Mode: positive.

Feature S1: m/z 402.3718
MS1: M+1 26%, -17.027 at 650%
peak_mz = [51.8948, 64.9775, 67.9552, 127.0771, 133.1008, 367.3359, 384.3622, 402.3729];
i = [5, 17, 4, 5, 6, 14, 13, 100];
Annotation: Tentative composition C27H48NO+. Estimated probability 0.71. It comes off at 10.0 min.
Annotated peaks: 402.3729 precursor | 384.3622 C27H46N+ | 367.3359 C27H43+ | 133.1008 C10H13+
Possible structures for C27H47NO [M+H]+ (probability): CC(CN)CCCC(C)C1CCC2C3CC=C4CC(O)CCC4(C)C3CCC12C: 0.26 | 7-aminocholesterol, CC(C)CCCC(C)C1CCC2C3C(N)C=C4CC(O)CCC4(C)C3CCC12C: 0.18 | CC(CCCC(C)(C)N)C1CCC2C3CC=C4CC(O)CCC4(C)C3CCC12C: 0.08 | something else: 0.48

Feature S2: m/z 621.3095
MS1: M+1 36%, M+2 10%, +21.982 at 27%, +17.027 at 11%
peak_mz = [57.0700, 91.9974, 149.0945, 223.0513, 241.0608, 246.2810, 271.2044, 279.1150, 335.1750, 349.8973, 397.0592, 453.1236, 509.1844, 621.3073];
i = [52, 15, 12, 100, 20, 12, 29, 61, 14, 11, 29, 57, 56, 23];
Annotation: Tentatively CC(C)(C)c1ccc(OP2OCC3(CO2)COP(=O)(Oc2ccc(C(C)(C)C)cc2C(C)(C)C)OC3)c(C(C)(C)C)c1 or a related isomer (C33H50O7P2, [M+H]+). Estimated probability 0.51. It comes off at 10.0 min.
Annotated peaks: 621.3073 precursor | 509.1844 C25H35O7P2+ | 397.0592 C17H19O7P2+ | 335.1750 C12H33O6P2+ | 279.1150 C15H20O3P+ | 271.2044 C19H27O+ | 223.0513 C11H12O3P+ | 57.0700 C4H9+

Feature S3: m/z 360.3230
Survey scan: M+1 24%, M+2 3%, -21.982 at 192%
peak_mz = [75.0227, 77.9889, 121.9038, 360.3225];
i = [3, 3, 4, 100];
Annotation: The ion is C22H43NNaO+. Another ion of the same compound would help confirm this. It comes off at 10.0 min.

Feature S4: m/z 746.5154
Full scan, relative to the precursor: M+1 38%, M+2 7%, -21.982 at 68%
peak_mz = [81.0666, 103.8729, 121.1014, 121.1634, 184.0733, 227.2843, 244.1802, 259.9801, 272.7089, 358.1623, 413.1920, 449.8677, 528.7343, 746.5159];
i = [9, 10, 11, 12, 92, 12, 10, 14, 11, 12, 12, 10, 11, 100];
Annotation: Small ions: 121.1014 C9H13+. Ranked ion formulas (unconfirmed): C41H73NNaO9+ 0.12. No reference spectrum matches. It comes off at 10.1 min.

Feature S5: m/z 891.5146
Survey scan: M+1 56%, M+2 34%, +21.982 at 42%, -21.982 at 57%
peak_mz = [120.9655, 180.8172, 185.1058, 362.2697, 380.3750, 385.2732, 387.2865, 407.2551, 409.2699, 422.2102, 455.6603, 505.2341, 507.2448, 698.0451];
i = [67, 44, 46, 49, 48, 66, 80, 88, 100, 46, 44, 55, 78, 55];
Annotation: Tentative composition C50H77NaO10P+. This scan alone may not settle the call. It comes off at 10.1 min.

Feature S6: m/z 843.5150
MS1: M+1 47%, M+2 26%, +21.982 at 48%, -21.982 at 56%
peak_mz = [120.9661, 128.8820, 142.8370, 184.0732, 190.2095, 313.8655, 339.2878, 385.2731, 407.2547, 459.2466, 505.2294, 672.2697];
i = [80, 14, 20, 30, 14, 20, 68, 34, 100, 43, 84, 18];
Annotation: Tentative composition C46H77NaO10P+. It comes off at 10.2 min.
Annotated peaks: 459.2466 C21H41NaO7P+ | 385.2731 C25H37O3+ | 339.2878 C21H39O3+ | 184.0732 C9H12O4+•

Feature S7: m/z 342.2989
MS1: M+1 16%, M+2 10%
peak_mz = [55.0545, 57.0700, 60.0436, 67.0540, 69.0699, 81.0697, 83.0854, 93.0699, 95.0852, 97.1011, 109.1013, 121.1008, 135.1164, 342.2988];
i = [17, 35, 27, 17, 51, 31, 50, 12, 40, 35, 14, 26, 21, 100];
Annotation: Tentative composition C20H40NO3+. Estimated probability 0.67. It comes off at 10.2 min.
Annotated peaks: 342.2988 precursor | 135.1164 C10H15+ | 121.1008 C9H13+ | 109.1013 C8H13+ | 97.1011 C7H13+ | 95.0852 C7H11+ | 93.0699 C7H9+ | 83.0854 C6H11+ | 81.0697 C6H9+ | 69.0699 C5H9+ | 67.0540 C5H7+ | 60.0436 C2H6NO+ | 57.0700 C4H9+ | 55.0545 C4H7+

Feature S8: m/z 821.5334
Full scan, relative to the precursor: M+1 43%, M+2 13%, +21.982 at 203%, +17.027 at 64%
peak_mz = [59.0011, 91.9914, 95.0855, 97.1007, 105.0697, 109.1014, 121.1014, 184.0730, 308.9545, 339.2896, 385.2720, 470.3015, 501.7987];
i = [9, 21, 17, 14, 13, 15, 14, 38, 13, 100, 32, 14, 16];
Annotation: Small ions: 121.1014 C9H13+, 109.1014 C8H13+, 105.0697 C8H9+, 97.1007 C7H13+, 95.0855 C7H11+. No confident formula. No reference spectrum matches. It comes off at 10.2 min.

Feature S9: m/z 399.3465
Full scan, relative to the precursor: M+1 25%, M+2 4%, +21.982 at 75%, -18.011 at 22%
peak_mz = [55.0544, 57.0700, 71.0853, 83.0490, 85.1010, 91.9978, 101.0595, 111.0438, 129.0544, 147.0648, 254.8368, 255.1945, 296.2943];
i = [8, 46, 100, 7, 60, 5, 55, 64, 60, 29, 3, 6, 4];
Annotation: Likely formula C24H46O4 ([M+H]+, ion C24H47O4+). Likely class: Fatty Acyls. Estimated probability 0.99. It comes off at 10.2 min.
Annotated peaks: 255.1945 C15H27O3+ | 147.0648 C6H11O4+ | 129.0544 C6H9O3+ | 111.0438 C6H7O2+ | 101.0595 C5H9O2+ | 85.1010 C6H13+ | 83.0490 C5H7O+ | 71.0853 C5H11+ | 57.0700 C4H9+ | 55.0544 C4H7+
Possible structures for C24H46O4 [M+H]+ (probability): bis(7-methyloctyl) hexanedioate, CC(C)CCCCCCOC(=O)CCCCC(=O)OCCCCCCC(C)C: 0.16 | dinonyl hexanedioate, CCCCCCCCCOC(=O)CCCCC(=O)OCCCCCCCCC: 0.03 | something else: 0.81

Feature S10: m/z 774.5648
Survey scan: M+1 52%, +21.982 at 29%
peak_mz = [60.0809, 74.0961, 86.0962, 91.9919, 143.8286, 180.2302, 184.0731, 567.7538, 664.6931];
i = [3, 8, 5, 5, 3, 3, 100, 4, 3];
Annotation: Likely formula C42H80NO9P ([M+H]+, ion C42H81NO9P+). Likely class: Glycerophospholipids. Estimated probability 0.80. It comes off at 10.3 min.
Annotated peaks: 184.0731 C5H15NO4P+ | 86.0962 C5H12N+ | 74.0961 C4H12N+

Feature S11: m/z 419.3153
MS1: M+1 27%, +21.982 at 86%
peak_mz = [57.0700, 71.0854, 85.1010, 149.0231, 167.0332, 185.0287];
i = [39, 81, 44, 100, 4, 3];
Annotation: Likely formula C26H42O4 ([M+H]+, ion C26H43O4+). Likely class: Benzene and substituted derivatives. Estimated probability 0.99. It comes off at 10.3 min.
Annotated peaks: 167.0332 C8H7O4+ | 149.0231 C8H5O3+ | 85.1010 C6H13+ | 71.0854 C5H11+ | 57.0700 C4H9+
Possible structures for C26H42O4 [M+H]+ (probability): Diisononyl phthalate, CC(C)CCCCCCOC(=O)c1ccccc1C(=O)OCCCCCCC(C)C: 0.30 | Bis(3,5,5-trimethylhexyl) phthalate, CC(CCOC(=O)c1ccccc1C(=O)OCCC(C)CC(C)(C)C)CC(C)(C)C: 0.05 | bis(2,4-dimethylheptyl) benzene-1,2-dicarboxylate, CCCC(C)CC(C)COC(=O)c1ccccc1C(=O)OCC(C)CC(C)CCC: 0.03 | something else: 0.62

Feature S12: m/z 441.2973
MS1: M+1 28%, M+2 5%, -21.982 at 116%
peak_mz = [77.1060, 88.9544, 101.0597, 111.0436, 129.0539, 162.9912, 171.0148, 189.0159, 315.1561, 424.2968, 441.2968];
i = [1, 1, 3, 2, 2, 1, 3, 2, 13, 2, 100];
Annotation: Tentatively Diisononyl phthalate, CC(C)CCCCCCOC(=O)c1ccccc1C(=O)OCCCCCCC(C)C or a related isomer (C26H42O4, [M+Na]+). Likely class: Benzene and substituted derivatives. Estimated probability 0.66. It comes off at 10.3 min.
Annotated peaks: 441.2968 precursor | 315.1561 C17H24NaO4+ | 189.0159 C8H6NaO4+ | 129.0539 C6H9O3+ | 111.0436 C6H7O2+ | 101.0597 C5H9O2+
Possible structures for C26H42O4 [M+Na]+ (probability): Diisononyl phthalate, CC(C)CCCCCCOC(=O)c1ccccc1C(=O)OCCCCCCC(C)C: 0.49 | CCCCCCCCCOC(=O)c1ccccc1C(=O)OCC(C)CCC(C)CC: 0.03 | something else: 0.48

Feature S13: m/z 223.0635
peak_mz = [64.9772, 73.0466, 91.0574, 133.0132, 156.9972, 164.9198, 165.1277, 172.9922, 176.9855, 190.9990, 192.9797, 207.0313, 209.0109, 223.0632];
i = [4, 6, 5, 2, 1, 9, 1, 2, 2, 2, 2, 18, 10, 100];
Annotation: Reads as siloxane background ion. Estimated probability 0.95. It comes off at 10.3 min.

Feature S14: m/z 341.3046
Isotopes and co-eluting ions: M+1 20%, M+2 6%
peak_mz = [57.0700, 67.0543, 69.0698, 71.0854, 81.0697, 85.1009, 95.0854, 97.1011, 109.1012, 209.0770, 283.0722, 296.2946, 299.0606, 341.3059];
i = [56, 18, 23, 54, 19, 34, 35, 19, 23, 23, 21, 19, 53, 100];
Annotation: Probably MG 18:0, C21H42O4, as [M+H-H2O]+. Estimated probability 0.90. It comes off at 10.3 min.
Annotated peaks: 341.3059 precursor | 109.1012 C8H13+ | 97.1011 C7H13+ | 95.0854 C7H11+ | 85.1009 C6H13+ | 81.0697 C6H9+ | 71.0854 C5H11+ | 69.0698 C5H9+ | 67.0543 C5H7+ | 57.0700 C4H9+

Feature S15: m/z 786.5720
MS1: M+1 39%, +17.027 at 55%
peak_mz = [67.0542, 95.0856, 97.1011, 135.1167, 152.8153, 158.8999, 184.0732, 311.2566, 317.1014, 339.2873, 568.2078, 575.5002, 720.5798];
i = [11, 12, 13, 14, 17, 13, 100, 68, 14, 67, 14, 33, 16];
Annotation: Small ions: 135.1167 C10H15+, 97.1011 C7H13+, 95.0856 C7H11+, 67.0542 C5H7+. No confident formula. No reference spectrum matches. It comes off at 10.4 min.

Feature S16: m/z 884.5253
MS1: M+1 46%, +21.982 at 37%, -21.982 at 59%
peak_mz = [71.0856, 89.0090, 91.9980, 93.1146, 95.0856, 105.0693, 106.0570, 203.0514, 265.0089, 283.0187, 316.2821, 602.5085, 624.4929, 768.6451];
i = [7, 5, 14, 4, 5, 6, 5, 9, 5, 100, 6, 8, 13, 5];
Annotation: Small ions: 105.0693 C8H9+, 95.0856 C7H11+, 71.0856 C5H11+. No confident formula. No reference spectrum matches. It comes off at 10.4 min.

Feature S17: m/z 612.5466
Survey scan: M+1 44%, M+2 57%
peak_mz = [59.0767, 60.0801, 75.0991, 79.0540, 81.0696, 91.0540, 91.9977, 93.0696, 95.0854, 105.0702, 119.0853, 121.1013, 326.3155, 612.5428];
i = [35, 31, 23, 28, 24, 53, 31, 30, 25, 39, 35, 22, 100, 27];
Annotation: Small ions: 121.1013 C9H13+, 119.0853 C9H11+, 105.0702 C8H9+, 95.0854 C7H11+, 93.0696 C7H9+, 91.0540 C7H7+, 81.0696 C6H9+, 79.0540 C6H7+, 60.0801 C3H10N+. Commonly read as 91.0540 (benzyl or tropylium), though other structures fit. No confident formula. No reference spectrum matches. It comes off at 10.4 min.

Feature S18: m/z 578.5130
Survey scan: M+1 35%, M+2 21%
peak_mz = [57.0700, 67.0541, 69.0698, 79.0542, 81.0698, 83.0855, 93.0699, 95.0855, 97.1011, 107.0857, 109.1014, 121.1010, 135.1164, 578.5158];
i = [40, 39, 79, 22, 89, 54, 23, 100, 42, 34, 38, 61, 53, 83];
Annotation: Ranked ion formulas (unconfirmed): C36H68NO4+ 0.90. If C36H68NO4+: assigned ions: 135.1164 C10H15+, 121.1010 C9H13+, 109.1014 C8H13+, 107.0857 C8H11+, 97.1011 C7H13+, 95.0855 C7H11+, 93.0699 C7H9+, 83.0855 C6H11+, 81.0698 C6H9+, 79.0542 C6H7+, 69.0698 C5H9+, 67.0541 C5H7+, 57.0700 C4H9+. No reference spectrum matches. It comes off at 10.4 min.

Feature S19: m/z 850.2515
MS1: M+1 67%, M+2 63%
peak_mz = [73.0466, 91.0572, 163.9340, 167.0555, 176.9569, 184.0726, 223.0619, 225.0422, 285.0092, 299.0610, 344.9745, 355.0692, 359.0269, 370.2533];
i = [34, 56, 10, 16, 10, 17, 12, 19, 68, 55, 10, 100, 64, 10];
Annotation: Reads as siloxane background ion. Estimated probability 0.95. It comes off at 10.5 min.

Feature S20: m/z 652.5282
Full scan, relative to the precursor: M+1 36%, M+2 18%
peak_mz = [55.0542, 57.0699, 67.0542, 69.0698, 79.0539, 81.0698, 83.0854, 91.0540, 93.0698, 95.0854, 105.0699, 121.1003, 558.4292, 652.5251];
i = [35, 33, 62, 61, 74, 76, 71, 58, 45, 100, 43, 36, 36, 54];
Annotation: Small ions: 105.0699 C8H9+, 95.0854 C7H11+, 93.0698 C7H9+, 91.0540 C7H7+, 83.0854 C6H11+, 81.0698 C6H9+, 79.0539 C6H7+, 69.0698 C5H9+, 67.0542 C5H7+, 57.0699 C4H9+, 55.0542 C4H7+. Commonly read as 91.0540 (benzyl or tropylium), though other structures fit. No confident formula. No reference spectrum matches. It comes off at 10.5 min.

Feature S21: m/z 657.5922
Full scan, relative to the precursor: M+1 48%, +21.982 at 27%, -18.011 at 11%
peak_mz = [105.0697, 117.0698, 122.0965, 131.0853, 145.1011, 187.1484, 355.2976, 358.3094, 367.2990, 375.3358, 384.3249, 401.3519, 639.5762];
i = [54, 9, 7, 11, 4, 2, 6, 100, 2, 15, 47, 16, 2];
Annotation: Tentative composition C42H77N2O3+. Estimated probability 0.65. It comes off at 10.5 min.
Annotated peaks: 401.3519 C26H45N2O+ | 384.3249 C26H42NO+ | 375.3358 C24H43N2O+ | 358.3094 C24H40NO+ | 355.2976 C25H39O+ | 145.1011 C11H13+ | 131.0853 C10H11+ | 122.0965 C8H12N+ | 117.0698 C9H9+ | 105.0697 C8H9+

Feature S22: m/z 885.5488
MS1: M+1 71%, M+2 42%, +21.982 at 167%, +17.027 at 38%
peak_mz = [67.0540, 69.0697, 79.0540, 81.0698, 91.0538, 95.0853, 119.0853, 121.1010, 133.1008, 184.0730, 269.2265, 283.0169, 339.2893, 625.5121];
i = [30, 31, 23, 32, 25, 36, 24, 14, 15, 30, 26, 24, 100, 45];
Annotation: Small ions: 133.1008 C10H13+, 121.1010 C9H13+, 119.0853 C9H11+, 95.0853 C7H11+, 91.0538 C7H7+, 81.0698 C6H9+, 79.0540 C6H7+, 69.0697 C5H9+, 67.0540 C5H7+. Commonly read as 91.0538 (benzyl or tropylium), though other structures fit. No confident formula. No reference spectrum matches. It comes off at 10.5 min.

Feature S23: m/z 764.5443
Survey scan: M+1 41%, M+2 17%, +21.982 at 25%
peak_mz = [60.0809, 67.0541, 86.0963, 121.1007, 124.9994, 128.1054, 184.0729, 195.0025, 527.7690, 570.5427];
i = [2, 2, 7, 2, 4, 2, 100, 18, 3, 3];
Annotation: Tentative composition C40H79NO10P+. Likely class: Glycerophospholipids. Estimated probability 0.73. It comes off at 10.6 min.
Annotated peaks: 184.0729 C5H15NO4P+ | 124.9994 C2H6O4P+ | 86.0963 C5H12N+

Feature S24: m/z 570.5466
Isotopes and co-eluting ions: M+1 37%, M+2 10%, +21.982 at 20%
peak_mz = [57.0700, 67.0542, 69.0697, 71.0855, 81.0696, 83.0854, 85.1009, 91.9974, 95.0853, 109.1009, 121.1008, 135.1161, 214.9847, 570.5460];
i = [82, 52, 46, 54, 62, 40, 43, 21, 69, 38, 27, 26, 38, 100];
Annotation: Small ions: 135.1161 C10H15+, 121.1008 C9H13+, 109.1009 C8H13+, 95.0853 C7H11+, 85.1009 C6H13+, 83.0854 C6H11+, 81.0696 C6H9+, 71.0855 C5H11+, 69.0697 C5H9+, 67.0542 C5H7+, 57.0700 C4H9+. Ranked ion formulas (unconfirmed): C35H72NO4+ 0.50. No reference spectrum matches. It comes off at 10.6 min.

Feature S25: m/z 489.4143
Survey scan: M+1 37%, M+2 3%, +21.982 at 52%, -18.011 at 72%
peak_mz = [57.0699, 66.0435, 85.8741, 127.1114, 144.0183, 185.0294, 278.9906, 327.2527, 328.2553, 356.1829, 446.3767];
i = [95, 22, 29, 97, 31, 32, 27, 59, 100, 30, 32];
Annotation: Small ions: 127.1114 C8H15O+, 57.0699 C4H9+. No confident formula. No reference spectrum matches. It comes off at 10.6 min.

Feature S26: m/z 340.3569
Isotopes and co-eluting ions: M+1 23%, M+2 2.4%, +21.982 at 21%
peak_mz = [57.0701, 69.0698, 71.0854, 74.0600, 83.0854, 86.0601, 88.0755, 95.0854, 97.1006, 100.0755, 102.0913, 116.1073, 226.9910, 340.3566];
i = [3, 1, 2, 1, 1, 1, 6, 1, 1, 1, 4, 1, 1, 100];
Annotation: Tentatively Docosanamide, CCCCCCCCCCCCCCCCCCCCCC(N)=O or a related isomer (C22H45NO, [M+H]+). Likely class: Fatty Acyls. Estimated probability 0.63. It comes off at 10.6 min.
Annotated peaks: 340.3566 precursor | 116.1073 C6H14NO+ | 102.0913 C5H12NO+ | 100.0755 C5H10NO+ | 97.1006 C7H13+ | 95.0854 C7H11+ | 88.0755 C4H10NO+ | 86.0601 C4H8NO+ | 83.0854 C6H11+ | 74.0600 C3H8NO+ | 71.0854 C5H11+ | 69.0698 C5H9+ | 57.0701 C4H9+
Possible structures for C22H45NO [M+H]+ (probability): Docosanamide, CCCCCCCCCCCCCCCCCCCCCC(N)=O: 0.63 | something else: 0.37

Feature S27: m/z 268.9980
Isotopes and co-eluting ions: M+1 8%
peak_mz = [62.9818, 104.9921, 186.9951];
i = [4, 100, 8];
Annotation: Reads as salt cluster ion (C6H9O6Na4+). Estimated probability 0.97. It comes off at 10.7 min.

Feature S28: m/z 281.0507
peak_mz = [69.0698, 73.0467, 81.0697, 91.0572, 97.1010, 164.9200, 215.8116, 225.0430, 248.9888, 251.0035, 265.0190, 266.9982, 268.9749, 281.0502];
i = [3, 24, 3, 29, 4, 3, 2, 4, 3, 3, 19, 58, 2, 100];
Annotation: Reads as siloxane background ion. Estimated probability 0.95. It comes off at 10.7 min.

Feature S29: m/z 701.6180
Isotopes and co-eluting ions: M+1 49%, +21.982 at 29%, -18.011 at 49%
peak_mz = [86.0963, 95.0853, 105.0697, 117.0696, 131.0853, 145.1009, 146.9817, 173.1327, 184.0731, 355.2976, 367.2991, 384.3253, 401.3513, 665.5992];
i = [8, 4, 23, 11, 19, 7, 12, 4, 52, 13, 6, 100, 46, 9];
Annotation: Small ions: 145.1009 C11H13+, 131.0853 C10H11+, 117.0696 C9H9+, 105.0697 C8H9+, 86.0963 C5H12N+. No confident formula. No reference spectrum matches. It comes off at 10.7 min.

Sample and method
Sample origin: Homo sapiens
Acquired on: Thermo Q Exactive Orbitrap
Material: lung cancer cells
Method: reversed phase C18, positive mode
Strain: A549
Time: 24 hours
Genotype: wild type
Sample: chromatography: Reversed phase; Phenomenex Kinetex C18 (150 x 2.1mm,2.6um)
Study: Compare lipid homeostasis in two distinct non-small cell lung cancer cell lines
